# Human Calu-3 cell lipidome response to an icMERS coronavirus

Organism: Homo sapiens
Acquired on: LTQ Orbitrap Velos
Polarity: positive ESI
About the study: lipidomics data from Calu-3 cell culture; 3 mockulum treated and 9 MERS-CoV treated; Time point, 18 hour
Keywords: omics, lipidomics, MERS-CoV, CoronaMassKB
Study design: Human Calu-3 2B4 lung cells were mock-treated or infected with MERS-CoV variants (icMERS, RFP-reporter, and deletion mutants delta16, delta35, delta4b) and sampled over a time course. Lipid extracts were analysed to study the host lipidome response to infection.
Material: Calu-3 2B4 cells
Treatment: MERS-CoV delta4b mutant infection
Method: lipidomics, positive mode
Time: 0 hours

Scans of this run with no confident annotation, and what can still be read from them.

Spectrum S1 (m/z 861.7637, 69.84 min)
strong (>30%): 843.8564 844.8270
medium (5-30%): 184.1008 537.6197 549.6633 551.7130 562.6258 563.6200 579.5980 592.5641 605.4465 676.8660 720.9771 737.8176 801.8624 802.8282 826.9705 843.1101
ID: Tentative composition C53H101N2O6+. Another ion of the same compound would help confirm this.

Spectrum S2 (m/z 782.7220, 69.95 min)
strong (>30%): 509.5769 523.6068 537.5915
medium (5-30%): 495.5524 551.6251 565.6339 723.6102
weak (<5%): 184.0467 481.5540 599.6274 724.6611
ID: Tentative composition C48H96NO6+.

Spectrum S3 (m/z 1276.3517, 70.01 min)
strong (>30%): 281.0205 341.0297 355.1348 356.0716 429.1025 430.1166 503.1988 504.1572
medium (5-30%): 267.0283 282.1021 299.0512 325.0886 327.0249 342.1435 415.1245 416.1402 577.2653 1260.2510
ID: Reads as siloxane background ion. A better scan would help confirm this. Estimated probability 0.93.

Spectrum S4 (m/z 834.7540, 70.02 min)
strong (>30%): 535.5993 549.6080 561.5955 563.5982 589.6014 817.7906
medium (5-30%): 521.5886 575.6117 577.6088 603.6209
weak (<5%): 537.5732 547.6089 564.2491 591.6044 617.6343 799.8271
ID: Tentative composition C52H100NO6+. A better scan would help confirm this.

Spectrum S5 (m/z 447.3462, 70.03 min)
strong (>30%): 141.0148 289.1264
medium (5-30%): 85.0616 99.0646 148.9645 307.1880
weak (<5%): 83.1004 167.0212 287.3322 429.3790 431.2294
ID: Tentative composition C28H47O4+. A better scan would help confirm this. Some main peaks are unassigned, so the spectrum may be mixed.

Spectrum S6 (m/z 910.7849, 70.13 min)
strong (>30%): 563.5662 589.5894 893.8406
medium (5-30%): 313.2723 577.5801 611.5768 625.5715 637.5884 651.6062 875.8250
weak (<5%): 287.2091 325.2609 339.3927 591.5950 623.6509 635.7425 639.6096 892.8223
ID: Tentative composition C58H104NO6+. A better scan would help confirm this.

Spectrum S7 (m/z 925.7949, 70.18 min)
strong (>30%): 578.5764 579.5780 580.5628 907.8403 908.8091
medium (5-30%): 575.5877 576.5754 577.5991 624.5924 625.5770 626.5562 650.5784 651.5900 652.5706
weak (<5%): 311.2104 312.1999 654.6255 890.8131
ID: Tentative composition C58H105N2O6+. Another ion of the same compound would help confirm this.

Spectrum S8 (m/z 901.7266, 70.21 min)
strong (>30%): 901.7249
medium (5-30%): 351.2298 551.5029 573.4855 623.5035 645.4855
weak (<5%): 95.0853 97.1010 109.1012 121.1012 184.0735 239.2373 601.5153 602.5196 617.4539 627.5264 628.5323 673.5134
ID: Tentative composition C57H98NaO6+.
Peak formulas, by exact mass: 901.7249 C57H98NaO6+ precursor; 645.4855 C41H66NaO4+; 617.4539 C39H62NaO4+; 601.5153 C37H70NaO4+; 351.2298 C22H32NaO2+; 239.2373 C16H31O+; 184.0735 C9H12O4+•; 121.1012 C9H13+; 109.1012 C8H13+; 97.1010 C7H13+; 95.0853 C7H11+

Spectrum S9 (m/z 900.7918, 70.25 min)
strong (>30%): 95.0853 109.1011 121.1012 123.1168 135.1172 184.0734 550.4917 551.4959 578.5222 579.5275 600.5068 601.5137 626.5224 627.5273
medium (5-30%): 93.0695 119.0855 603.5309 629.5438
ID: Low-mass fragments fit 135.1172 C10H15+, 123.1168 C9H15+, 121.1012 C9H13+, 119.0855 C9H11+, 109.1011 C8H13+, 95.0853 C7H11+, 93.0695 C7H9+. No confident formula. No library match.

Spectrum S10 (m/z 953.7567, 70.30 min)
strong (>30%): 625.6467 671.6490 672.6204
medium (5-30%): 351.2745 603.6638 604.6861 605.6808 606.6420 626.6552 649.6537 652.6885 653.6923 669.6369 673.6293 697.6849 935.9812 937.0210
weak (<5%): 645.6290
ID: Tentative composition C61H102NaO6+.
Peak formulas, by exact mass: 673.6293 C48H81O+; 669.6369 C42H85O5+; 625.6467 C41H85O3+; 351.2745 C18H39O6+

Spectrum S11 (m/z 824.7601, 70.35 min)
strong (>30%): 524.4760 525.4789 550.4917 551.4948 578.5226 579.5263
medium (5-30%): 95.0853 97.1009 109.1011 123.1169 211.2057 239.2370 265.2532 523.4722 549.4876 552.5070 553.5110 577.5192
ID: Tentative composition C51H100NO6+. The selected precursor is its M+2 isotope peak.

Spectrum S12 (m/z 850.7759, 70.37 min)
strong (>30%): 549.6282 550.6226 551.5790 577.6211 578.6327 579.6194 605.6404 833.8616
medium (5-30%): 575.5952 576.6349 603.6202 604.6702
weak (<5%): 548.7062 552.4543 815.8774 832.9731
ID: Tentative composition C53H102NO6+. The selected precursor is its M+2 isotope peak.

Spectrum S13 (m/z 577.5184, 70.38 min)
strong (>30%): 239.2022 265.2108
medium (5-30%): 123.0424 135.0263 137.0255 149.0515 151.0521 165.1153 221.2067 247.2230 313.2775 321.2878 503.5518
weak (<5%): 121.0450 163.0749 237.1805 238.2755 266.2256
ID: Tentative composition C37H69O4+. A better scan would help confirm this.

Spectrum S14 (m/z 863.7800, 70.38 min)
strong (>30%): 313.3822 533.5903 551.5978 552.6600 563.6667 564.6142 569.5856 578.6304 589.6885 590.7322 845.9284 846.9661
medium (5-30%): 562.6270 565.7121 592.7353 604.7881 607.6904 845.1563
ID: Tentative composition C53H103N2O6+. Another ion of the same compound would help confirm this.

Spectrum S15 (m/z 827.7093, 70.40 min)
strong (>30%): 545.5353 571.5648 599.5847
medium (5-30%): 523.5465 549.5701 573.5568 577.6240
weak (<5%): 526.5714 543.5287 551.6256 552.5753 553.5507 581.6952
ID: Ion formula C51H96NaO6+; adduct and structure open. A better scan would help confirm this.

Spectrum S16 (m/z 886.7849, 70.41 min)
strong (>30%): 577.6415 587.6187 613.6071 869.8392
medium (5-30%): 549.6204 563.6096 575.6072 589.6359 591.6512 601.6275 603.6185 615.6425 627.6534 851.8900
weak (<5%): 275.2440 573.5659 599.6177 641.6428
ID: Tentative composition C56H104NO6+.

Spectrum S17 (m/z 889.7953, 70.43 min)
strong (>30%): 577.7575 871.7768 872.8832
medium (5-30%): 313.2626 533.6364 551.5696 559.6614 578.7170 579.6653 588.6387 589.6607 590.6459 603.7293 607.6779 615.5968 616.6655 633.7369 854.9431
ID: Tentative composition C55H105N2O6+. Another ion of the same compound would help confirm this.

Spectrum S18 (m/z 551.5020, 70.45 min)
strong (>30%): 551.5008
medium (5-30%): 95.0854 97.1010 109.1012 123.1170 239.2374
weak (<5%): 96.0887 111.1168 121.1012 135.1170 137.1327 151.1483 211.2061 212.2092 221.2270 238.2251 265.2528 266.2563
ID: Tentative composition C35H67O4+. A better scan would help confirm this. Estimated probability 0.81.
Peak formulas, by exact mass: 551.5008 C35H67O4+ precursor; 265.2528 C18H33O+; 239.2374 C16H31O+; 221.2270 C16H29+; 211.2061 C14H27O+; 151.1483 C11H19+; 137.1327 C10H17+; 135.1170 C10H15+; 123.1170 C9H15+; 121.1012 C9H13+; 111.1168 C8H15+; 109.1012 C8H13+; 97.1010 C7H13+; 95.0854 C7H11+

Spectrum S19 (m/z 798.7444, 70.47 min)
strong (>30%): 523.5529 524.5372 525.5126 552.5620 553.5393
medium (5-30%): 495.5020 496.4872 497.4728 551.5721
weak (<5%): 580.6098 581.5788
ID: Tentative composition C49H98NO6+. The selected precursor is its M+2 isotope peak.

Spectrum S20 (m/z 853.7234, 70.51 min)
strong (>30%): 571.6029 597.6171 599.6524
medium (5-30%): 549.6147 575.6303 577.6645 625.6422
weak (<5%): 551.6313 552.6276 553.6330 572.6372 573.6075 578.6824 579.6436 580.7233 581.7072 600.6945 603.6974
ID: Ion formula C53H98NaO6+; adduct and structure open. A better scan would help confirm this.

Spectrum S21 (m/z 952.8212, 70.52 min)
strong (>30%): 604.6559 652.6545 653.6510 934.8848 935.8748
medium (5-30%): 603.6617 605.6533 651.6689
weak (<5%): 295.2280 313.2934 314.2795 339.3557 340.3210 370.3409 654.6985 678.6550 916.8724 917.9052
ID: Tentative composition C61H108NO6+. The selected precursor is its M+2 isotope peak.

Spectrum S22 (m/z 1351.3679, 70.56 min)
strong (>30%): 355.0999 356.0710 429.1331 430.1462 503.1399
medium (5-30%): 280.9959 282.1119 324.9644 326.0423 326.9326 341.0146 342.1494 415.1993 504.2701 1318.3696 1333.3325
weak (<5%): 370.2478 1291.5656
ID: Reads as siloxane background ion. A better scan would help confirm this. Estimated probability 0.93.

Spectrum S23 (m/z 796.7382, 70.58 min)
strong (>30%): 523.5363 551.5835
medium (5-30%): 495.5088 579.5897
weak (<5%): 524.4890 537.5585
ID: Tentative composition C49H98NO6+. A better scan would help confirm this.

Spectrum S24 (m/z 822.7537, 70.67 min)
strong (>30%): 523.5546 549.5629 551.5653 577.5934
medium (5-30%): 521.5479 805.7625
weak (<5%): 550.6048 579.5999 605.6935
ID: Tentative composition C51H100NO6+. A better scan would help confirm this.

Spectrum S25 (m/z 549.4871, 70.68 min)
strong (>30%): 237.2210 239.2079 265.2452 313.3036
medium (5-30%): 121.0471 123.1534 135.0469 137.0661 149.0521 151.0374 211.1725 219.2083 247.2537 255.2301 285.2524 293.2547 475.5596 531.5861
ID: Tentative composition C35H65O4+.
